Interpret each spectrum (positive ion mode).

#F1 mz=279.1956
m/z 81.070,14.7 = C6H9+ (C11H18O3 lost) | 95.085,13.0 = C7H11+ (C10H16O3 lost) | 119.086,11.3 = C9H11+ (C8H16O3 lost) | 127.075,15.8 = C7H11O2+ (C10H16O lost) | 145.101,15.7 = C11H13+ (C6H14O3 lost) | 149.023,100.0 | 151.112,11.6 = C10H15O+ (C7H12O2 lost) | 159.117,17.5 = C12H15+ (C5H12O3 lost) | 173.133,16.6 = C13H17+ (C4H10O3 lost) | 175.148,86.6 = C13H19+ (C4H8O3 lost) | 190.126,11.1 | 215.180,60.4 = C16H23+ (CH2O2 + H2O lost) | 233.189,22.0 = C16H25O+ (CH2O2 lost) | 279.194,44.2 = C17H27O3+ (precursor).
Best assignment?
The ion is C17H27O3+. Retention time: 4.3 min.

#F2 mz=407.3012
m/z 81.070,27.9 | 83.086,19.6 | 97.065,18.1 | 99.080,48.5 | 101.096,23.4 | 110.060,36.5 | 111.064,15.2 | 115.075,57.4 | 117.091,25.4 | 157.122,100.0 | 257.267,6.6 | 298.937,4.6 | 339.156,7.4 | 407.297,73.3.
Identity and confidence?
Formula candidates: C21H43O7+ 0.53; C22H39N4O3+ 0.43. If right, neutral C21H42O7, [M+H]+. If C21H43O7+: fragment formulas: 157.122 C9H17O2+, 117.091 C6H13O2+, 115.075 C6H11O2+, 101.096 C6H13O+, 99.080 C6H11O+, 97.065 C6H9O+, 83.086 C6H11+, 81.070 C6H9+. Retention time: 4.5 min.

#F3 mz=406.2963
m/z 83.086,7.1 = C6H11+ | 110.060,74.4 = C6H8NO+ | 111.081,3.1 = C7H11O+ | 256.264,6.9 = C16H34NO+ (C8H6O3 lost) | 388.165,9.3 | 406.296,100.0 = C24H40NO4+ (precursor).
What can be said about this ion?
C24H40NO4+; most likely C24H39NO4 as [M+H]+. No structure assigned. Retention time: 4.5 min.

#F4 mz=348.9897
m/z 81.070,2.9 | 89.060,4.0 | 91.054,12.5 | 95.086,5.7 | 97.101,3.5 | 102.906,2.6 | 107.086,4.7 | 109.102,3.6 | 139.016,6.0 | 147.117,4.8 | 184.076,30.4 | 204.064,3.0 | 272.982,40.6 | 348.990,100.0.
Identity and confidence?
Small ions: 147.117 C11H15+, 109.102 C8H13+, 107.086 C8H11+, 97.101 C7H13+, 95.086 C7H11+, 91.054 C7H7+, 89.060 C4H9O2+, 81.070 C6H9+. Retention time: 4.6 min.

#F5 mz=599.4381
m/z 87.044,7.0 = C4H7O2+ | 89.060,25.6 = C4H9O2+ | 115.075,12.9 = C6H11O2+ | 117.091,100.0 = C6H13O2+ | 133.086,7.3 = C6H13O3+ | 175.133,36.7 = C9H19O3+ | 177.112,4.8 = C8H17O4+ | 233.176,7.6 = C12H25O4+ | 234.001,4.1 | 287.272,4.8 = C21H35+ | 447.347,5.7.
Best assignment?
Tentatively PPG (10), CC(O)COC(C)COC(C)COC(C)COC(C)COC(C)COC(C)COC(C)COC(C)COC(C)CO or a related isomer (C30H62O11, [M+H]+). Retention time: 4.5 min.
Ranked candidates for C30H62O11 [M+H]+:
PPG (10), CC(O)COC(C)COC(C)COC(C)COC(C)COC(C)COC(C)COC(C)COC(C)COC(C)CO 28%
none of these 72%

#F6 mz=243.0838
m/z 211.057,10.0 = C14H11S+ (CH4O lost) | 226.081,100.0 = C15H14S+• | 243.084,86.4 = C15H15OS+ (precursor).
Best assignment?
C15H15OS+; most likely C15H14OS as [M+H]+. No structure assigned. Retention time: 4.5 min.
Ranked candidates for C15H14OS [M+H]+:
9,9-dimethylthioxanthene 10-oxide, CC1(C)c2ccccc2S(=O)c2ccccc21 10%
2,7-dimethyl-9H-thioxanthene 10-oxide, Cc1ccc2c(c1)Cc1cc(C)ccc1S2=O 7%
2-ethyl-8-methyldibenzothiophene 5-oxide, CCc1ccc2c(c1)-c1cc(C)ccc1S2=O 4%
1,2-dimethyl-9H-thioxanthene 10-oxide, Cc1ccc2c(c1C)Cc1ccccc1S2=O 4%
none of these 75%

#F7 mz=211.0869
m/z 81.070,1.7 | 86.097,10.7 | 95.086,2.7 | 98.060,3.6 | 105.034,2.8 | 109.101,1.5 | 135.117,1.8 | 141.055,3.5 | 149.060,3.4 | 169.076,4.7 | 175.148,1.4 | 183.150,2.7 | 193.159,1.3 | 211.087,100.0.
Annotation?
Best ion formula, uncertain: C13H11N2O+. The call may need more than this one scan. Retention time: 4.3 min.

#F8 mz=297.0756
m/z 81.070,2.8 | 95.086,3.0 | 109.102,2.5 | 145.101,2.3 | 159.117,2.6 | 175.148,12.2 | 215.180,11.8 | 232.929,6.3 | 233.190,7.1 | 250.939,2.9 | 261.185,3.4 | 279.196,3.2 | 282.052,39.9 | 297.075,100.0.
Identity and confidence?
Small ions: 109.102 C8H13+, 95.086 C7H11+, 81.070 C6H9+. Retention time: 4.3 min.

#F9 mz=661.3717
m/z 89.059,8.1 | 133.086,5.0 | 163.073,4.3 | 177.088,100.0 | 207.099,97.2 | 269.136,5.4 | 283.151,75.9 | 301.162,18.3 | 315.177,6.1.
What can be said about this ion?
Small ions: 89.059 C4H9O2+. Formula candidates: C38H54NaO8+ 0.28. Retention time: 4.6 min.

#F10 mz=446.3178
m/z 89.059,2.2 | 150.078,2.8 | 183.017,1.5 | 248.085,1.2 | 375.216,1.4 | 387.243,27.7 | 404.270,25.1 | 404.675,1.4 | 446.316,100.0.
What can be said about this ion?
Precursor loses C3H6 to 404.270, C3H9N to 387.243. Small ions: 89.059 C4H9O2+. Formula candidates: C27H45NO2P+ 0.12. Retention time: 4.5 min.

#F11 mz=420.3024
m/z 124.076,2.4 = C7H10NO+ | 149.024,3.0 | 209.106,2.1 = C14H13N2+ | 221.108,24.6 = C15H13N2+ (C12H25NO lost) | 222.116,7.1 = C15H14N2+• | 333.232,17.6 = C23H29N2+ (C4H9NO lost) | 361.228,47.4 = C24H29N2O+ (C3H9N lost) | 377.247,34.9 = C24H31N3O+• | 378.254,27.2 = C24H32N3O+ (C3H6 lost) | 403.273,3.5 = C27H35N2O+ (NH3 lost) | 420.301,100.0 = C27H38N3O+ (precursor).
Identity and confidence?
Best ion formula, uncertain: C27H38N3O+. Retention time: 4.4 min.

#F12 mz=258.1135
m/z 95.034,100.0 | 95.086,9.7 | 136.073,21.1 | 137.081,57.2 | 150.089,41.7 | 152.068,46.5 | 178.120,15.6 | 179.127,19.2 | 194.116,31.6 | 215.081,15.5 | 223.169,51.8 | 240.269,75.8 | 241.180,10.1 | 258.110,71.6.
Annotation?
Small ions: 95.086 C7H11+. Retention time: 4.3 min.

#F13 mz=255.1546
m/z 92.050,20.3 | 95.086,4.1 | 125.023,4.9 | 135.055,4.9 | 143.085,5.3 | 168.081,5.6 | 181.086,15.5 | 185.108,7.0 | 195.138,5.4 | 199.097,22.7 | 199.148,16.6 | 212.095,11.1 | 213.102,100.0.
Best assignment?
Not annotated. Retention time: 4.4 min.

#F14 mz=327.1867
m/z 98.984,6.5 | 267.113,27.2 | 284.130,78.7 = C20H16N2+• | 285.138,100.0 = C20H17N2+ (C3H6 lost) | 309.158,18.2 | 312.062,4.6 | 327.188,45.9 = C23H23N2+ (precursor).
Best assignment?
Best ion formula, uncertain: C23H23N2+. Class: Quinolines and derivatives. Retention time: 4.4 min.
Ranked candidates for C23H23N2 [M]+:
1,1'-diethyl-2,2'-cyanine, CCN1C(=Cc2ccc3ccccc3[n+]2CC)C=Cc2ccccc21 30%
none of these 70%

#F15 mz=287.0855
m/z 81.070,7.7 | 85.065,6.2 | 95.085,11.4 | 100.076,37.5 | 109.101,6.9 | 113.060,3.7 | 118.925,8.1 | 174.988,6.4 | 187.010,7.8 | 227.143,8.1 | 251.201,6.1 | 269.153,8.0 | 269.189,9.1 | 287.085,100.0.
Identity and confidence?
Small ions: 95.085 C7H11+, 81.070 C6H9+. Formula candidates: C15H15N2O2S+ 0.19. Retention time: 4.3 min.

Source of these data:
Source: Amycolatopsis
MS platform: Q-Exactive
Study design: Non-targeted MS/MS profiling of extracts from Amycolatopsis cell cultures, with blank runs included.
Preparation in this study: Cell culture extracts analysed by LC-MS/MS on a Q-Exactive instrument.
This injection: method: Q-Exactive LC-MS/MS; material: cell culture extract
Data set: Amycolatopsis Extracts
Tags: Amycolatopsis, LC-MS/MS, extracts
